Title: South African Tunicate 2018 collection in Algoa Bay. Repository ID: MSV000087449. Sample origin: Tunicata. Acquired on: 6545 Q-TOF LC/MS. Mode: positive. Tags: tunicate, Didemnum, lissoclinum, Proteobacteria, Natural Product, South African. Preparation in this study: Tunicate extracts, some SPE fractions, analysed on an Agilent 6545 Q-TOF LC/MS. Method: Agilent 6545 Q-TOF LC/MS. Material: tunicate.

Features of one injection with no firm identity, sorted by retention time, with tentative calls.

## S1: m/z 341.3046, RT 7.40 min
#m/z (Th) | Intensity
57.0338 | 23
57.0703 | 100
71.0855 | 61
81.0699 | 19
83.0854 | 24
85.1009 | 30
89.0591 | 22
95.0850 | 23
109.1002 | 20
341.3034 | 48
Probably MG 18:0, C21H42O4, as [M+H-H2O]+. Estimated probability 0.79.
Annotated peaks: 57.0338: C3H5O+; 57.0703: C4H9+; 71.0855: C5H11+; 81.0699: C6H9+; 83.0854: C6H11+; 85.1009: C6H13+; 95.0850: C7H11+; 109.1002: C8H13+; 341.3034: precursor

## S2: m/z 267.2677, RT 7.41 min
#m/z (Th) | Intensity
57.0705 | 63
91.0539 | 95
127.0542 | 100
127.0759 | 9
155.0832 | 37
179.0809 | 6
Best ion formula, uncertain: C18H35O+.

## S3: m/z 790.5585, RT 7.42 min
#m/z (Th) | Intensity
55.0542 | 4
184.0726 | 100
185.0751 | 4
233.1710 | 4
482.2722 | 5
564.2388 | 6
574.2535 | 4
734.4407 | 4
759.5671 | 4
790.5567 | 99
C42H81NO10P+; most likely C42H80NO10P as [M+H]+. No structure assigned. Likely class: Glycerophospholipids. Estimated probability 0.80.
Annotated peaks: 55.0542: C4H7+; 790.5567: precursor

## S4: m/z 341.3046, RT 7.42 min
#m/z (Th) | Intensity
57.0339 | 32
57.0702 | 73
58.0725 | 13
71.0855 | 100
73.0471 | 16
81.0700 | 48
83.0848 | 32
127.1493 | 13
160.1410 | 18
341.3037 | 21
Composition C21H41O3+; not identified further. Likely class: Glycerolipids. Estimated probability 1.00.
Annotated peaks: 57.0339: C3H5O+; 57.0702: C4H9+; 71.0855: C5H11+; 81.0700: C6H9+; 83.0848: C6H11+; 341.3037: precursor

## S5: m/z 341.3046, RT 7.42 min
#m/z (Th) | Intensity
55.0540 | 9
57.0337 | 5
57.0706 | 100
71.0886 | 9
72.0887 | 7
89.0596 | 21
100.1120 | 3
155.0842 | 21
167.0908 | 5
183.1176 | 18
Composition C21H41O3+; not identified further. Estimated probability 1.00.
Annotated peaks: 55.0540: C4H7+; 57.0337: C3H5O+; 57.0706: C4H9+

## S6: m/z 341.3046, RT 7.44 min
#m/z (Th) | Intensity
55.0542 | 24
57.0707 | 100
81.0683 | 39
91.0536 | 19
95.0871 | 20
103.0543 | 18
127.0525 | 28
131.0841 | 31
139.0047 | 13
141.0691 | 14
Best ion formula, uncertain: C21H41O3+. Estimated probability 0.67.
Ranked candidates for C21H40O3 [M+H]+: 5-oxo-heneicosanoic acid, CCCCCCCCCCCCCCCCC(=O)CCCC(=O)O, p=0.16; none of these, p=0.84
Annotated peaks: 55.0542: C4H7+; 57.0707: C4H9+; 91.0536: C7H7+; 103.0543: C8H7+

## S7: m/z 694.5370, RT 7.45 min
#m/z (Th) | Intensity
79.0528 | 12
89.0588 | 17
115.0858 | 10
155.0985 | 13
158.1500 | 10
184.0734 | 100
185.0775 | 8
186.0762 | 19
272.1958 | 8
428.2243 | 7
Best ion formula, uncertain: C37H77NO8P+. Estimated probability 0.61.

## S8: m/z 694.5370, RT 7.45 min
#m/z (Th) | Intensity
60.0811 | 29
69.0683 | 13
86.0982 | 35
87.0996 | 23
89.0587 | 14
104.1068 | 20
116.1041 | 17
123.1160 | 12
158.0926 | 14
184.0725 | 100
By mass alone: 123.1160 C9H15+, 104.1068 C5H14NO+, 89.0587 C4H9O2+, 60.0811 C3H10N+. Possible markers: 104.1068 (choline). Formula: undetermined. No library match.

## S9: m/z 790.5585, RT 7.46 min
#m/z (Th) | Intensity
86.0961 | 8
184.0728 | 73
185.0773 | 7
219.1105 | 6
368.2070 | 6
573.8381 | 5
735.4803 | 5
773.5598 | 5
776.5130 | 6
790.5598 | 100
Probably PC 34:2;O2, C42H80NO10P, as [M+H]+. Estimated probability 0.75.
Annotated peaks: 86.0961: C5H12N+; 368.2070: C19H30NO6+; 790.5598: precursor

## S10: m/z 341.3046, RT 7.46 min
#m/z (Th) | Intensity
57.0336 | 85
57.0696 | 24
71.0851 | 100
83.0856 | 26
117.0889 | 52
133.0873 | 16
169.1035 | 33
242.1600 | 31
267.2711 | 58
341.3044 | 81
C21H41O3+; most likely C21H40O3 as [M+H]+. No structure assigned. Estimated probability 0.84.
Annotated peaks: 57.0336: C3H5O+; 57.0696: C4H9+; 71.0851: C5H11+; 83.0856: C6H11+; 341.3044: precursor

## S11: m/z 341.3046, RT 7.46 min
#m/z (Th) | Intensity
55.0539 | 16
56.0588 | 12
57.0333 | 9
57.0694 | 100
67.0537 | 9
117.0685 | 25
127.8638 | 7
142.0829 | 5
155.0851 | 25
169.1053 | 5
Composition C21H41O3+; not identified further. Estimated probability 0.98.
Annotated peaks: 55.0539: C4H7+; 57.0333: C3H5O+; 57.0694: C4H9+; 67.0537: C5H7+

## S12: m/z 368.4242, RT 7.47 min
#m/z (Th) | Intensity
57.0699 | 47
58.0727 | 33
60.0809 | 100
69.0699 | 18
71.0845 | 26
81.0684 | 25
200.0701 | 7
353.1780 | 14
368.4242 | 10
C25H54N+; most likely C25H54N as [M]+. No structure assigned. Likely class: Organonitrogen compounds. Estimated probability 0.87.
Ranked candidates for C25H54N [M]+: docosyl(trimethyl)azanium, CCCCCCCCCCCCCCCCCCCCCC[N+](C)(C)C, p=0.59; none of these, p=0.41
Annotated peaks: 57.0699: C4H9+; 60.0809: C3H10N+; 69.0699: C5H9+; 71.0845: C5H11+; 368.4242: precursor

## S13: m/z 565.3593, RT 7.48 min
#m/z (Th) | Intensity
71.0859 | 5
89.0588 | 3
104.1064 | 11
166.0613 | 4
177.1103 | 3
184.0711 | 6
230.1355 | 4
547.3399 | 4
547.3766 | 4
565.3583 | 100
By mass alone: 104.1064 C5H14NO+, 89.0588 C4H9O2+, 71.0859 C5H11+. Possible markers: 104.1064 (choline), 89.0588 (polyethylene glycol unit). Formula: undetermined. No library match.

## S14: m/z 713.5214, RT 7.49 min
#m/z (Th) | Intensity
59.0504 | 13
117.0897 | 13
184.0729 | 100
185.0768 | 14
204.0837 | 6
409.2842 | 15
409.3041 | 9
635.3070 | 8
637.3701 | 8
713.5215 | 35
Best ion formula, uncertain: C39H74N2O7P+. A better scan would help confirm this. Estimated probability 0.73.
Annotated peaks: 409.2842: C24H42O3P+; 409.3041: C23H41N2O4+; 713.5215: precursor

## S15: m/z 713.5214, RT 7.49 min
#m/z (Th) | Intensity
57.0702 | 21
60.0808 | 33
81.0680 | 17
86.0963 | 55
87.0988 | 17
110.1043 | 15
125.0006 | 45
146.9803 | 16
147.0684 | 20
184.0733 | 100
Best ion formula, uncertain: C39H74N2O7P+. A better scan would help confirm this. Estimated probability 0.73.
Annotated peaks: 57.0702: C4H9+; 60.0808: C3H10N+; 86.0963: C5H12N+

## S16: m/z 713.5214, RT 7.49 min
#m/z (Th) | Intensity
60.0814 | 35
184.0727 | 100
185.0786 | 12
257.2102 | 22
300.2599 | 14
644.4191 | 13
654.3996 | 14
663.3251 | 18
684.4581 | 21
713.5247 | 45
Best ion formula, uncertain: C39H74N2O7P+. A better scan would help confirm this. Estimated probability 0.73.
Annotated peaks: 60.0814: C3H10N+; 257.2102: C15H29O3+; 713.5247: precursor

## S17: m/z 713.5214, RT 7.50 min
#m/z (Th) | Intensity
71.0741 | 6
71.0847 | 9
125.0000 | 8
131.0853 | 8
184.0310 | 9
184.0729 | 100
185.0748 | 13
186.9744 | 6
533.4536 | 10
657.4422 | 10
C39H74N2O7P+; most likely C39H73N2O7P as [M+H]+. No structure assigned. Estimated probability 0.75.
Annotated peaks: 71.0847: C5H11+; 125.0000: C2H6O4P+; 131.0853: C10H11+

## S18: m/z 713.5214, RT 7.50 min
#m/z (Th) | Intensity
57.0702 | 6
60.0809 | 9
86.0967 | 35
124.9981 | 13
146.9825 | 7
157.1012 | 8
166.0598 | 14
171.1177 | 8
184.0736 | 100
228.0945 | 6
Best ion formula, uncertain: C39H74N2O7P+. A better scan would help confirm this. Estimated probability 0.73.
Annotated peaks: 57.0702: C4H9+; 60.0809: C3H10N+; 86.0967: C5H12N+; 124.9981: C4HN2O3+; 157.1012: C12H13+

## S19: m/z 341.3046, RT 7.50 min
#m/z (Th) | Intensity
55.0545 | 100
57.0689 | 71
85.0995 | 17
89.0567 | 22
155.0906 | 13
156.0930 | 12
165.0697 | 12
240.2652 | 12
Best ion formula, uncertain: C21H41O3+. Estimated probability 0.86.
Ranked candidates for C21H44O5 [M+H-2H2O]+: 2-[2-[2-(2-tridecoxyethoxy)ethoxy]ethoxy]ethanol, CCCCCCCCCCCCCOCCOCCOCCOCCO, p=0.20; none of these, p=0.80
Annotated peaks: 55.0545: C4H7+; 57.0689: C4H9+

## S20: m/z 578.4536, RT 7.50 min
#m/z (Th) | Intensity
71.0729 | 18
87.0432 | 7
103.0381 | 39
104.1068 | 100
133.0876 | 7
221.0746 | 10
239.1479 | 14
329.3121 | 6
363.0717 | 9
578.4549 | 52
Best ion formula, uncertain: C31H65NO6P+. Estimated probability 0.61.
Ranked candidates for C31H65NO6P [M]+: CCCCCCCCC=CCCCCCCCCCCCCOCC(COP(=O)(O)OCC[N+](C)(C)C)OC, p=0.11; none of these, p=0.89
Annotated peaks: 87.0432: C4H7O2+; 103.0381: C4H7O3+; 104.1068: C5H14NO+; 578.4549: precursor

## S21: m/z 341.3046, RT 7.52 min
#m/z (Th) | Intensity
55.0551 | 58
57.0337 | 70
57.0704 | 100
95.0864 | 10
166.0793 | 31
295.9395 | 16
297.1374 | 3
Composition C21H41O3+; not identified further. A better scan would help confirm this. Estimated probability 0.98.
Annotated peaks: 55.0551: C4H7+; 57.0337: C3H5O+; 57.0704: C4H9+

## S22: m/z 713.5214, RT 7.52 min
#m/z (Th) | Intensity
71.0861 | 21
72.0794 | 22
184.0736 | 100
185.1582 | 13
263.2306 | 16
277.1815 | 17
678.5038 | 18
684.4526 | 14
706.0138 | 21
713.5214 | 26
Best ion formula, uncertain: C39H74N2O7P+. A better scan would help confirm this. Estimated probability 0.73.
Annotated peaks: 71.0861: C5H11+; 713.5214: precursor

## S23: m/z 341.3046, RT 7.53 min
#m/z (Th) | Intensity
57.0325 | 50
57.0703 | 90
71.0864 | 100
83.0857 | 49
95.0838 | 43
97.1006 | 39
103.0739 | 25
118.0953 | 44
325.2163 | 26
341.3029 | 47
Composition C21H41O3+; not identified further. A better scan would help confirm this.

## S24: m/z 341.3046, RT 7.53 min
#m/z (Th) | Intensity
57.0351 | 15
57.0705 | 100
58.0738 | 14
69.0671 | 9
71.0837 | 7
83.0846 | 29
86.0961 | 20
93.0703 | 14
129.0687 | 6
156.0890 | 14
By mass alone: 129.0687 C10H9+, 93.0703 C7H9+, 86.0961 C5H12N+, 83.0846 C6H11+, 57.0705 C4H9+. Possible markers: 86.0961 (leucine or isoleucine immonium). Formula: undetermined. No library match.

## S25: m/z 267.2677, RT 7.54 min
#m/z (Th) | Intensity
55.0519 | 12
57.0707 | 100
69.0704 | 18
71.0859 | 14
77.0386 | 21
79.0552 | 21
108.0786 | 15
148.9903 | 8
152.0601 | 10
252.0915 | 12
Best ion formula, uncertain: C18H35O+. Estimated probability 0.76.
Annotated peaks: 57.0707: C4H9+; 69.0704: C5H9+; 71.0859: C5H11+

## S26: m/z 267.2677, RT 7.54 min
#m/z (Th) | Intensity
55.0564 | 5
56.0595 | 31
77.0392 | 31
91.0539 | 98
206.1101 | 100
Composition C18H35O+; not identified further. A better scan would help confirm this. Much of the strong signal is not assigned to this ion.

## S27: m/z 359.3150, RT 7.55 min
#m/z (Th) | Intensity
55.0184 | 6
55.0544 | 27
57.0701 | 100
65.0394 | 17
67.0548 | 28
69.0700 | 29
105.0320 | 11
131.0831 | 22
A weak lead: MG 18:0, C21H42O4, [M+H]+. Estimated probability 0.56.
Annotated peaks: 55.0184: C3H3O+; 55.0544: C4H7+; 57.0701: C4H9+; 65.0394: C5H5+; 67.0548: C5H7+; 69.0700: C5H9+

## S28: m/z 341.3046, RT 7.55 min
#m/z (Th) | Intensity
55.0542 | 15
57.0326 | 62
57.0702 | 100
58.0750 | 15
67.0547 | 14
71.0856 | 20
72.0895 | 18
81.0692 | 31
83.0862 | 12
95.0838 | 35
Probably MG 18:0, C21H42O4, as [M+H-H2O]+. Estimated probability 0.77.
Annotated peaks: 55.0542: C4H7+; 57.0326: C3H5O+; 57.0702: C4H9+; 67.0547: C5H7+; 71.0856: C5H11+; 81.0692: C6H9+; 83.0862: C6H11+

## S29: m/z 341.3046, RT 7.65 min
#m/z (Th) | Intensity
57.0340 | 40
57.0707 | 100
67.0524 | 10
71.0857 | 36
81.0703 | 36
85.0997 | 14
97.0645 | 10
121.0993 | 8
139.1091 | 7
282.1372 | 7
Composition C21H41O3+; not identified further. A better scan would help confirm this. Estimated probability 0.91.
Annotated peaks: 57.0340: C3H5O+; 57.0707: C4H9+; 71.0857: C5H11+; 81.0703: C6H9+; 97.0645: C6H9O+

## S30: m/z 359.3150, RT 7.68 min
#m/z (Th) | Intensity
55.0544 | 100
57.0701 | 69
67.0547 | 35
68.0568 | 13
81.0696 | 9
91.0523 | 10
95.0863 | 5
A weak lead: MG 18:0, C21H42O4, [M+H]+. Estimated probability 0.58.
Annotated peaks: 55.0544: C4H7+; 57.0701: C4H9+; 67.0547: C5H7+; 81.0696: C6H9+
